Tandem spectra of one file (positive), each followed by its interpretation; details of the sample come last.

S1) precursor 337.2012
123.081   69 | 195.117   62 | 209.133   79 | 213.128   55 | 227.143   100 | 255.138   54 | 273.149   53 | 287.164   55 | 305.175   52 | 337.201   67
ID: C19H29O5+; most likely C19H28O5 as [M+H]+. No structure assigned. Elutes at 7.5 min.
Fragment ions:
123.081 = C8H11O+
209.133 = C16H17+ loss of C3H12O5
227.143 = C16H19O+ loss of C3H10O4
255.138 = C17H19O2+ loss of C2H10O3
273.149 = C17H21O3+ loss of C2H8O2
287.164 = C18H23O3+ loss of CH6O2
305.175 = C18H25O4+ loss of CH4O
337.201 = C19H29O5+ (precursor)

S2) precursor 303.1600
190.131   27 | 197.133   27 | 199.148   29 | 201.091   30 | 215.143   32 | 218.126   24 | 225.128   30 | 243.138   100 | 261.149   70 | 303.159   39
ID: Ion formula probably C18H23O4+. This scan alone may not settle the call. Elutes at 6.9 min.
Fragment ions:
197.133 = C15H17+ loss of C3H6O4
199.148 = C15H19+ loss of C3H4O4
201.091 = C13H13O2+ loss of C5H10O2
215.143 = C15H19O+ loss of C3H4O3
225.128 = C16H17O+ loss of C2H6O3
243.138 = C16H19O2+ loss of C2H4O2
261.149 = C16H21O3+ loss of C2H2O
303.159 = C18H23O4+ (precursor)

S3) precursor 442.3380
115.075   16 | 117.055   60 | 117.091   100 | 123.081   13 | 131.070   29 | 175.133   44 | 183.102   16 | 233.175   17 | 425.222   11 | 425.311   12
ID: [M+NH4]+ of C21H44O8; a weak lead is PPG (7), CC(O)COC(C)COC(C)COC(C)COC(C)COC(C)COC(C)CO or something close to it. Class: Organooxygen compounds. Elutes at 7.1 min.
Fragment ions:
115.075 = C6H11O2+
117.055 = C5H9O3+
117.091 = C6H13O2+
123.081 = C8H11O+
131.070 = C6H11O3+
175.133 = C9H19O3+
183.102 = C10H15O3+
233.175 = C12H25O4+
425.311 = C21H45O8+ loss of NH3
Chance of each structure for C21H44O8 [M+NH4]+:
PPG (7), CC(O)COC(C)COC(C)COC(C)COC(C)COC(C)COC(C)CO: 39%
OCCCOCCCOCCCOCCCOCCCOCCCOCCCO: 16%
none of these: 45%

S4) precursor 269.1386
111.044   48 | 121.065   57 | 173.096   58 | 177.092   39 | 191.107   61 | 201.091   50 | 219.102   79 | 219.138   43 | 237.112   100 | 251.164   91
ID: C14H21O5+; most likely C14H20O5 as [M+H]+. No structure assigned. Elutes at 6.7 min.
Fragment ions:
111.044 = C6H7O2+ loss of C8H14O3
121.065 = C8H9O+ loss of C6H12O4
173.096 = C12H13O+ loss of C2H8O4
177.092 = C11H13O2+ loss of C3H8O3
191.107 = C12H15O2+ loss of C2H6O3
201.091 = C13H13O2+ loss of CH8O3
219.102 = C13H15O3+ loss of CH6O2
237.112 = C13H17O4+ loss of CH4O

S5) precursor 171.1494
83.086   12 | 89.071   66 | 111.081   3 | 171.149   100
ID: C9H19N2O+; most likely C9H18N2O as [M+H]+. No structure assigned. Elutes at 6.4 min.
Fragment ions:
83.086 = C6H11+ loss of C3H8N2O
89.071 = C3H9N2O+ loss of C6H10
111.081 = C7H11O+ loss of C2H8N2
171.149 = C9H19N2O+ (precursor)
Chance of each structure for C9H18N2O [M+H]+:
3-Cyclohexyl-1,1-dimethylurea, CN(C)C(=O)NC1CCCCC1: 14%
1-Cyclohexyl-3-ethylurea, CCNC(=O)NC1CCCCC1: 5%
none of these: 81%

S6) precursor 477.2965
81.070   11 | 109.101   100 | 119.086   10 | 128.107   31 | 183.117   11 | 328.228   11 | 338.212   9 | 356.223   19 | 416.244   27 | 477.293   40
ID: C26H41N2O6+; most likely C26H40N2O6 as [M+H]+. No structure assigned. Elutes at 6.4 min.
Fragment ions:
81.070 = C6H9+
109.101 = C8H13+
119.086 = C9H11+
128.107 = C7H14NO+
183.117 = C14H15+
328.228 = C21H30NO2+ loss of C5H11NO4
356.223 = C22H30NO3+ loss of C4H11NO3
416.244 = C24H34NO5+ loss of C2H7NO
477.293 = C26H41N2O6+ (precursor)

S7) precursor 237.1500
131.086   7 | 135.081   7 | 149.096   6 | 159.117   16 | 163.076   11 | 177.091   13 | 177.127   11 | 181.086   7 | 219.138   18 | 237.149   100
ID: Mass differences fit H2O to 219.138. Fragments with one fitting formula: 159.117 C12H15+, 149.096 C10H13O+, 135.081 C9H11O+. No formula scored well. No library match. Elutes at 6.4 min.

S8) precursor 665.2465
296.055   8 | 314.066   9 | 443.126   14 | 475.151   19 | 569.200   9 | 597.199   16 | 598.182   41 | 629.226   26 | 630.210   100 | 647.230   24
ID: Mass differences fit H2O + NH3 to 630.210, 2 H2O to 629.226. Formula candidates: C33H37N4O11+ (85% of fragment height). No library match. Elutes at 6.6 min.

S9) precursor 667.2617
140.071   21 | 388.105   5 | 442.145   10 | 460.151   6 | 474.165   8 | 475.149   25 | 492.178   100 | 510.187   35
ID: Fragments with one fitting formula: 140.071 C7H10NO2+. Formula candidates: C33H39N4O11+ (94% of fragment height). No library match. Elutes at 7.0 min.

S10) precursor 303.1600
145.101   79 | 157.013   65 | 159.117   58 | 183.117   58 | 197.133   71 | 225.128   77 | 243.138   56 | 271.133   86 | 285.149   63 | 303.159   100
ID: Ion formula probably C18H23O4+. Elutes at 7.3 min.
Fragment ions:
159.117 = C12H15+ loss of C6H8O4
183.117 = C14H15+ loss of C4H8O4
197.133 = C15H17+ loss of C3H6O4
225.128 = C16H17O+ loss of C2H6O3
243.138 = C16H19O2+ loss of C2H4O2
271.133 = C17H19O3+ loss of CH4O
285.149 = C18H21O3+ loss of H2O
303.159 = C18H23O4+ (precursor)

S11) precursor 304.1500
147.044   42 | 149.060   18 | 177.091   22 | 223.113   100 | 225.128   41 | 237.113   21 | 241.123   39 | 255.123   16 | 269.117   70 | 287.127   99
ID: No formula scored well. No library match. Elutes at 7.4 min.

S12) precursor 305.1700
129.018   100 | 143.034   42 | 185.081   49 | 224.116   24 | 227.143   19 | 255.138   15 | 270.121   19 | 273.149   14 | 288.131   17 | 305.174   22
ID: Fragments with one fitting formula: 143.034 C6H7O4+, 129.018 C5H5O4+. No formula scored well. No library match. Elutes at 7.4 min.

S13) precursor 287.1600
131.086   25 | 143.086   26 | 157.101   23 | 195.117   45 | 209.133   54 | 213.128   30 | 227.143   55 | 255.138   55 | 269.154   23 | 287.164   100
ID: No formula scored well. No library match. Elutes at 7.4 min.

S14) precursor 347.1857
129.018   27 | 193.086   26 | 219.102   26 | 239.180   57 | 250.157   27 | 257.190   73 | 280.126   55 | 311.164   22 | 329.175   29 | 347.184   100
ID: Mass differences fit H2O to 329.175, 2 H2O to 311.164. Fragments with one fitting formula: 129.018 C5H5O4+. No formula scored well. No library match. Elutes at 7.0 min.

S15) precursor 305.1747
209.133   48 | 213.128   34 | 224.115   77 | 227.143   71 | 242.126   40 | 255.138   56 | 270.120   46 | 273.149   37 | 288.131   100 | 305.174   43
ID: Likely calcium adduct ion: CaC12H29N2O4+. Elutes at 7.5 min.

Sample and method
Source given for the study: environmental samples
Instrument: Q Exactive
Preparation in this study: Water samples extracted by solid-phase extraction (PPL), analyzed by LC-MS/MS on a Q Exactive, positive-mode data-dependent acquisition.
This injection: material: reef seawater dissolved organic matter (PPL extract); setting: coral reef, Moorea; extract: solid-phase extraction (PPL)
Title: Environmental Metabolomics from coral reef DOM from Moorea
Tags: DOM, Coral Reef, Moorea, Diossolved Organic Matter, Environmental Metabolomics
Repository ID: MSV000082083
